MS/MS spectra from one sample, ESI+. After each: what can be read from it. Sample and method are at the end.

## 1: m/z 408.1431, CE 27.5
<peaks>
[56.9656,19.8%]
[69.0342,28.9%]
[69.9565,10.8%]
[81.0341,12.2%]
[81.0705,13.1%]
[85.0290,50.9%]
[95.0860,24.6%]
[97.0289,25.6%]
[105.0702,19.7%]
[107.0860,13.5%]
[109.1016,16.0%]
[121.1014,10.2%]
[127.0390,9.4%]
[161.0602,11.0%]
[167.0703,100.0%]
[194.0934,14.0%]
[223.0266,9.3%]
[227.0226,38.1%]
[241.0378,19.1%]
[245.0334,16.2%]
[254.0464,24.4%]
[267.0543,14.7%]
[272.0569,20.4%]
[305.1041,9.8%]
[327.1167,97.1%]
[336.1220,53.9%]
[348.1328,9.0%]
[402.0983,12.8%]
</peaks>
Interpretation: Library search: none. No formula scored well. Fragments with one fitting formula: 127.0390 C6H7O3+, 121.1014 C9H13+, 109.1016 C8H13+, 107.0860 C8H11+, 105.0702 C8H9+, 97.0289 C5H5O2+, 95.0860 C7H11+, 85.0290 C4H5O2+, 81.0705 C6H9+, 81.0341 C5H5O+.

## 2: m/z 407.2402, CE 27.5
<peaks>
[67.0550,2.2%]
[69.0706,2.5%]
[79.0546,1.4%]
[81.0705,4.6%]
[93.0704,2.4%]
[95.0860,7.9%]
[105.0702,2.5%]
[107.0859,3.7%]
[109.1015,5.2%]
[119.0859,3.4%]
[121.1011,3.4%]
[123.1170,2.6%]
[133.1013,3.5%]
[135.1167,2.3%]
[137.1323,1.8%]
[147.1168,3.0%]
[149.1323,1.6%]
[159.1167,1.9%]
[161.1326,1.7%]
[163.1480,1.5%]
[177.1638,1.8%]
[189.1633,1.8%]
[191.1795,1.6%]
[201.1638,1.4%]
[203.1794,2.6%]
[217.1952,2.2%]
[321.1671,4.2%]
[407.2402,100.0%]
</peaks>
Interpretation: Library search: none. Formula candidates: C21H36NaO6+ (91% of fragment height). Fragments with one fitting formula: 163.1480 C12H19+, 161.1326 C12H17+, 159.1167 C12H15+, 149.1323 C11H17+, 147.1168 C11H15+, 137.1323 C10H17+, 135.1167 C10H15+, 133.1013 C10H13+, 123.1170 C9H15+, 121.1011 C9H13+, 119.0859 C9H11+, 109.1015 C8H13+, 107.0859 C8H11+, 105.0702 C8H9+, 95.0860 C7H11+, 93.0704 C7H9+, 81.0705 C6H9+, 79.0546 C6H7+.

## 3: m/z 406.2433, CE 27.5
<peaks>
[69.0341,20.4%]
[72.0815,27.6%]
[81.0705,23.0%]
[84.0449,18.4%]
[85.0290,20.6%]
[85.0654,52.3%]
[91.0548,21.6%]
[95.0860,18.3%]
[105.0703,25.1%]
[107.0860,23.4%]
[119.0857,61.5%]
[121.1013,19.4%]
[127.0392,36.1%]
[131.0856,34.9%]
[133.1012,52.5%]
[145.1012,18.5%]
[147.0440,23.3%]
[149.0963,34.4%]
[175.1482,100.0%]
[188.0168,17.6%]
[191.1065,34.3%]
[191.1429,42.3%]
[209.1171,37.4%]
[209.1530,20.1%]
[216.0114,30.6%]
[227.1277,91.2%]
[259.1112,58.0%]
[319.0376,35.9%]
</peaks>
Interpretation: Ion formula probably C19H36NO8+. (p = 0.83).
Peaks:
  69.0341 = C4H5O+
  81.0705 = C6H9+
  85.0290 = C4H5O2+
  85.0654 = C5H9O+
  91.0548 = C7H7+
  95.0860 = C7H11+
  105.0703 = C8H9+
  107.0860 = C8H11+
  119.0857 = C9H11+
  121.1013 = C9H13+
  127.0392 = C6H7O3+
  131.0856 = C10H11+
  133.1012 = C10H13+
  145.1012 = C11H13+
  147.0440 = C9H7O2+
  149.0963 = C10H13O+
  175.1482 = C13H19+
  191.1065 = C12H15O2+
  191.1429 = C13H19O+
  209.1171 = C12H17O3+
  209.1530 = C13H21O2+
  227.1277 = C12H19O4+

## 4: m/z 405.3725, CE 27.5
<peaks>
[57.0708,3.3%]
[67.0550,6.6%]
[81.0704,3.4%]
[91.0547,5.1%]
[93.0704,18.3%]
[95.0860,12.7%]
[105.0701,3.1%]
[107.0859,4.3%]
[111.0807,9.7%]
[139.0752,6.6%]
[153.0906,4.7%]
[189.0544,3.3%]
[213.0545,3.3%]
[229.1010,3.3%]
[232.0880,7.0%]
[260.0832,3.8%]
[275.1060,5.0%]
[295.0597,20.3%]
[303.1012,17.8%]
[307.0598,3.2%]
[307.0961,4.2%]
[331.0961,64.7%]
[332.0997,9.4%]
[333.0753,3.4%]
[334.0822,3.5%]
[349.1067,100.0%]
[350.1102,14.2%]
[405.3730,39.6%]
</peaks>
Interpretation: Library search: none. No formula scored well. Fragments with one fitting formula: 111.0807 C7H11O+, 95.0860 C7H11+, 93.0704 C7H9+, 91.0547 C7H7+.

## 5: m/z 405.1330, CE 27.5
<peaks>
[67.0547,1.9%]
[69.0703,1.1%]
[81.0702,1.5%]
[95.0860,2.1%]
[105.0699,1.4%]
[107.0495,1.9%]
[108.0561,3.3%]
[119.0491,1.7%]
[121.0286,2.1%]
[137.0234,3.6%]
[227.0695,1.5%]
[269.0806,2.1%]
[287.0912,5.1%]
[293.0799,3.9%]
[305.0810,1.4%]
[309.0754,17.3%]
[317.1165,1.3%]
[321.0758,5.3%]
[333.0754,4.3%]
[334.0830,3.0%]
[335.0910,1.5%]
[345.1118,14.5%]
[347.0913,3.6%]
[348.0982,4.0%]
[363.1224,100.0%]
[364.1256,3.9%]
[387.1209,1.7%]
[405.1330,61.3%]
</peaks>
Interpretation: Likely formula C24H20O6 ([M+H]+, ion C24H21O6+). (p = 0.84).
Ranked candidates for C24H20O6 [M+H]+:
  C=Cc1c2c(c(O)c3c(=O)c(-c4ccc(OC(C)=O)cc4)coc13)C=CC(C)(C)O2 (in silico): 0.18
  not listed: 0.82
Peaks:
  287.0912 = C16H15O5+
  309.0754 = C18H13O5+ loss of C6H8O
  321.0758 = C19H13O5+ loss of C5H8O
  333.0754 = C20H13O5+ loss of C4H8O
  345.1118 = C22H17O4+ loss of C2H4O2
  363.1224 = C22H19O5+ loss of C2H2O
  405.1330 = precursor

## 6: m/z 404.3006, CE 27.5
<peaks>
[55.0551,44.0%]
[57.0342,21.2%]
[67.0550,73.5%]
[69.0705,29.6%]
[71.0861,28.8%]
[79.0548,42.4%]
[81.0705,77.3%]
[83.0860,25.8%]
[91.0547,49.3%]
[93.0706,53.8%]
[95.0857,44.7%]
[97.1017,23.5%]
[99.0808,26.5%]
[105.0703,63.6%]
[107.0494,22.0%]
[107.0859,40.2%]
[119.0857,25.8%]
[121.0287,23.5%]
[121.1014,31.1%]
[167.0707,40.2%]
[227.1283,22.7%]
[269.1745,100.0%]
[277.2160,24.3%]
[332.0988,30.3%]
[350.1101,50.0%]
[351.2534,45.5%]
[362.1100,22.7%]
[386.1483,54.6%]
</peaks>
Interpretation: Ion formula probably C21H42NO6+. The call may need more than this one scan. (p = 0.60).
Peaks:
  55.0551 = C4H7+
  57.0342 = C3H5O+
  67.0550 = C5H7+
  69.0705 = C5H9+
  71.0861 = C5H11+
  79.0548 = C6H7+
  81.0705 = C6H9+
  83.0860 = C6H11+
  91.0547 = C7H7+
  93.0706 = C7H9+
  95.0857 = C7H11+
  97.1017 = C7H13+
  99.0808 = C6H11O+
  105.0703 = C8H9+
  107.0494 = C7H7O+
  107.0859 = C8H11+
  119.0857 = C9H11+
  121.0287 = C7H5O2+
  121.1014 = C9H13+
  167.0707 = C9H11O3+
  277.2160 = C18H29O2+
  351.2534 = C21H35O4+ loss of 2 H2O + NH3

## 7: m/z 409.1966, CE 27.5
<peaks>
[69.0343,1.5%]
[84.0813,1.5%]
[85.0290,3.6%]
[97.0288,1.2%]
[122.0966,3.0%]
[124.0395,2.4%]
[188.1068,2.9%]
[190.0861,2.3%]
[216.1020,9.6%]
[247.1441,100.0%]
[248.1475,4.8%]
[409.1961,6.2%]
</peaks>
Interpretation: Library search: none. Formula candidates: C20H29N2O7+ (87% of fragment height). The first would be C20H28N2O7 as [M+H]+. If C20H29N2O7+: fragments: 247.1441 C14H19N2O2+, 216.1020 C13H14NO2+. Precursor loses C6H10O5 to 247.1441.

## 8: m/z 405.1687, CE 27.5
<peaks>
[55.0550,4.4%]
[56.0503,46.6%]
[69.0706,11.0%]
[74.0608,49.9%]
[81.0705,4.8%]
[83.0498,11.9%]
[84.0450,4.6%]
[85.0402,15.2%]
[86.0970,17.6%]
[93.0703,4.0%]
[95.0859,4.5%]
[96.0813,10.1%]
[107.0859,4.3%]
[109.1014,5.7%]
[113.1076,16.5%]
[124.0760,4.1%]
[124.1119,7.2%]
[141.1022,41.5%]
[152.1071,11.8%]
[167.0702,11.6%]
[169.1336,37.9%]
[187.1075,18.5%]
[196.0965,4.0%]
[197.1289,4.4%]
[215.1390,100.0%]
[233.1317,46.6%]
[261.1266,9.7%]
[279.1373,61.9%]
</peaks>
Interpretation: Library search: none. No formula scored well. Fragments with one fitting formula: 169.1336 C9H17N2O+, 152.1071 C9H14NO+, 141.1022 C7H13N2O+, 124.1119 C8H14N+, 113.1076 C6H13N2+, 109.1014 C8H13+, 96.0813 C6H10N+, 86.0970 C5H12N+, 85.0402 C3H5N2O+, 83.0498 C5H7O+. Commonly read as 86.0970 (leucine or isoleucine immonium), though other structures fit.

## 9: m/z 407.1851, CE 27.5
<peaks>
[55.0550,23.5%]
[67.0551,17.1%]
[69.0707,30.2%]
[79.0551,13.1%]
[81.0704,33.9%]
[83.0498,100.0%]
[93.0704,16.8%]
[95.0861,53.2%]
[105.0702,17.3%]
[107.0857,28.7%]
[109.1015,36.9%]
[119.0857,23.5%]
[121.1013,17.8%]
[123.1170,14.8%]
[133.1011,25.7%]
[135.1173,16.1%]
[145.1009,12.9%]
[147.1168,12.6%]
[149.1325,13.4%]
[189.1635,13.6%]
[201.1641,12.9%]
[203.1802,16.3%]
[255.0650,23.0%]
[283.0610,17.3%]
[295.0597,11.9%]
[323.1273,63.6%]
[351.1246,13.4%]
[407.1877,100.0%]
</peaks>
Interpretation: Ion formula probably C25H27O5+. (p = 0.82).
Peaks:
  55.0550 = C4H7+
  67.0551 = C5H7+
  69.0707 = C5H9+
  79.0551 = C6H7+
  81.0704 = C6H9+
  83.0498 = C5H7O+
  93.0704 = C7H9+
  95.0861 = C7H11+
  105.0702 = C8H9+
  107.0857 = C8H11+
  109.1015 = C8H13+
  119.0857 = C9H11+
  121.1013 = C9H13+
  123.1170 = C9H15+
  133.1011 = C10H13+
  135.1173 = C10H15+
  145.1009 = C11H13+
  147.1168 = C11H15+
  149.1325 = C11H17+
  189.1635 = C14H21+
  201.1641 = C15H21+
  255.0650 = C15H11O4+
  283.0610 = C16H11O5+
  295.0597 = C17H11O5+
  323.1273 = C20H19O4+ loss of C5H8O
  407.1877 = precursor

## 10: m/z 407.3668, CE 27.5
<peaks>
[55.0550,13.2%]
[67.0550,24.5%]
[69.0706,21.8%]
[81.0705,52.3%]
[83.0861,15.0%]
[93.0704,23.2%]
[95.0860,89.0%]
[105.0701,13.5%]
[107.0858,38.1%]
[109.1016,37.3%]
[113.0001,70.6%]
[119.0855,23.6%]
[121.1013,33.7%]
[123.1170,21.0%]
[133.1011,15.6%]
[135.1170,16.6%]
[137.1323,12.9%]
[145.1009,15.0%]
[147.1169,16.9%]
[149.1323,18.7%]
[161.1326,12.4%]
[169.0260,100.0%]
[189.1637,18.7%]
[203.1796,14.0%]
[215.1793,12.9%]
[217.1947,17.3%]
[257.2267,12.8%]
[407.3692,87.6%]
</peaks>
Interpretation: Composition C30H47+; not identified further. (p = 0.97).
Peaks:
  55.0550 = C4H7+
  67.0550 = C5H7+
  69.0706 = C5H9+
  81.0705 = C6H9+
  83.0861 = C6H11+
  93.0704 = C7H9+
  95.0860 = C7H11+
  105.0701 = C8H9+
  107.0858 = C8H11+
  109.1016 = C8H13+
  119.0855 = C9H11+
  121.1013 = C9H13+
  123.1170 = C9H15+
  133.1011 = C10H13+
  135.1170 = C10H15+
  137.1323 = C10H17+
  145.1009 = C11H13+
  147.1169 = C11H15+
  149.1323 = C11H17+
  161.1326 = C12H17+
  189.1637 = C14H21+
  203.1796 = C15H23+
  215.1793 = C16H23+
  217.1947 = C16H25+
  257.2267 = C19H29+
  407.3692 = precursor

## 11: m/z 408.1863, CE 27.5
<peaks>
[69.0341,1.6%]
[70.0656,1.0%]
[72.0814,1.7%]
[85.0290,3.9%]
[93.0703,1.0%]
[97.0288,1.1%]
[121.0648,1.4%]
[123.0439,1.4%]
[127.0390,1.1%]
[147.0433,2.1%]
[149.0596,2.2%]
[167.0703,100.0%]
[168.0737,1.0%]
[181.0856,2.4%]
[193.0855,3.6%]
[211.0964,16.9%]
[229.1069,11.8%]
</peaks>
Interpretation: [M+NH4]+ of C17H26O10; a weak lead is COc1cc(CC(O)CO)cc(OC)c1OC1OC(CO)C(O)C(O)C1O or something close to it. (p = 0.52).
Ranked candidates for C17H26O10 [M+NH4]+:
  COc1cc(CC(O)CO)cc(OC)c1OC1OC(CO)C(O)C(O)C1O: 0.52
  Todatriol glucoside, COc1cc(CC(O)COC2OC(CO)C(O)C(O)C2O)cc(O)c1OC: 0.10
  COc1cc(CC(O)COC2OC(CO)C(O)C(O)C2O)cc(OC)c1O: 0.06
  not listed: 0.32
Peaks:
  167.0703 = C9H11O3+
  211.0964 = C11H15O4+
  229.1069 = C11H17O5+

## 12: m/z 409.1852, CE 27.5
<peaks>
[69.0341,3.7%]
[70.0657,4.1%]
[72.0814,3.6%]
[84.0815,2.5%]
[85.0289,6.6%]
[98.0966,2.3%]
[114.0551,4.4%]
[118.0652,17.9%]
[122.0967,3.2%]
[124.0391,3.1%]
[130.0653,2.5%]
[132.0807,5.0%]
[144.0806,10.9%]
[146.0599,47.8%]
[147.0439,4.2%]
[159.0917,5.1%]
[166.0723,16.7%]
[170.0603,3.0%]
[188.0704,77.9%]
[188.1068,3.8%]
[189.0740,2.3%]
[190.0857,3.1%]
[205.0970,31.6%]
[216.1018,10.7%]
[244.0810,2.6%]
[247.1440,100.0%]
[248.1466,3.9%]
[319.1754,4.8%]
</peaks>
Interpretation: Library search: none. No formula scored well. Fragments with one fitting formula: 166.0723 C6H8N5O+, 159.0917 C10H11N2+, 144.0806 C10H10N+, 118.0652 C8H8N+, 85.0289 C4H5O2+.

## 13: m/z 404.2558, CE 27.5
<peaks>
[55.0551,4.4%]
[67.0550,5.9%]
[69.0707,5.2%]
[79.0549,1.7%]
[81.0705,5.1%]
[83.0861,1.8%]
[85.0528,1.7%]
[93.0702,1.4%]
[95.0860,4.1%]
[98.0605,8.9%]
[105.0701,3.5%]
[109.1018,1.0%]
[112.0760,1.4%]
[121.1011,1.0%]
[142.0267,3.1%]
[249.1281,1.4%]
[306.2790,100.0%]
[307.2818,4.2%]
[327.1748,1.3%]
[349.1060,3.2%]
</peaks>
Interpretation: Tentatively the lipid FA 18:2 amide of ethanolamine phosphate (C20H38NO5P, [M+H]+). (p = 0.57).
Peaks:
  55.0551 = C4H7+
  67.0550 = C5H7+
  69.0707 = C5H9+
  81.0705 = C6H9+
  95.0860 = C7H11+
  98.0605 = C5H8NO+
  306.2790 = C20H36NO+ loss of H3PO4

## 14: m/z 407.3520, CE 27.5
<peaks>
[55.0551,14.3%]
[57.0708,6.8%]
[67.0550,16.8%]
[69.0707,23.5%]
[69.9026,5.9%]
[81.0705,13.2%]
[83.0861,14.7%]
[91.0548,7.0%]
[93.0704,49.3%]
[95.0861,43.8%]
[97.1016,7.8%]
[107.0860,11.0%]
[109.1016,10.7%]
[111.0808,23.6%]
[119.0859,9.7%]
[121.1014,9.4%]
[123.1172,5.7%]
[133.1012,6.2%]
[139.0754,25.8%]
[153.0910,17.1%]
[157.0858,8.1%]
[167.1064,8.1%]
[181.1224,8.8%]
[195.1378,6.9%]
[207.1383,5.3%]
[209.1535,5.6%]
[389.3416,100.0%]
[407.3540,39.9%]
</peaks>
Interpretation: Composition C26H47O3+; not identified further. (p = 0.99).
Peaks:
  55.0551 = C4H7+
  57.0708 = C4H9+
  67.0550 = C5H7+
  69.0707 = C5H9+
  81.0705 = C6H9+
  83.0861 = C6H11+
  91.0548 = C7H7+
  93.0704 = C7H9+
  95.0861 = C7H11+
  97.1016 = C7H13+
  107.0860 = C8H11+
  109.1016 = C8H13+
  111.0808 = C7H11O+
  119.0859 = C9H11+
  121.1014 = C9H13+
  123.1172 = C9H15+
  133.1012 = C10H13+
  139.0754 = C8H11O2+
  153.0910 = C9H13O2+
  157.0858 = C8H13O3+
  167.1064 = C10H15O2+
  181.1224 = C11H17O2+
  195.1378 = C12H19O2+
  207.1383 = C13H19O2+
  209.1535 = C13H21O2+
  389.3416 = C26H45O2+ loss of H2O
  407.3540 = precursor

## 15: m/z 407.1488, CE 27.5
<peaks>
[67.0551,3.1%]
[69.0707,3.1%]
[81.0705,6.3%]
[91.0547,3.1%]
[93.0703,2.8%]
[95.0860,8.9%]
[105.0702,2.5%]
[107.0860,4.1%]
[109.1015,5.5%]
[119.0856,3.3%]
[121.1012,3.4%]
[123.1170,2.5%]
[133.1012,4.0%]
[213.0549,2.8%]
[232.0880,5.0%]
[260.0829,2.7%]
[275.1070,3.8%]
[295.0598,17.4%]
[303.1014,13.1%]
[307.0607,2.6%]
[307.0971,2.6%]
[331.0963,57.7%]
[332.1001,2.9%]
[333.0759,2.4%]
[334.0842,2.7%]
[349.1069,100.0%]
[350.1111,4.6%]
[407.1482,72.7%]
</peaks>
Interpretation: Likely formula C24H22O6 ([M+H]+, ion C24H23O6+). (p = 0.76).
Peaks:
  81.0705 = C6H9+
  95.0860 = C7H11+
  107.0860 = C8H11+
  109.1015 = C8H13+
  133.1012 = C10H13+
  295.0598 = C17H11O5+
  303.1014 = C20H15O3+
  331.0963 = C21H15O4+ loss of C3H8O2
  349.1069 = C21H17O5+ loss of C3H6O
  407.1482 = precursor

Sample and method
Source given for the study: Ormosia hosiei
Instrument: Q Exactive
Study: Reference metabolome of Ormosia hosiei, several tissues, redundant spectra removed
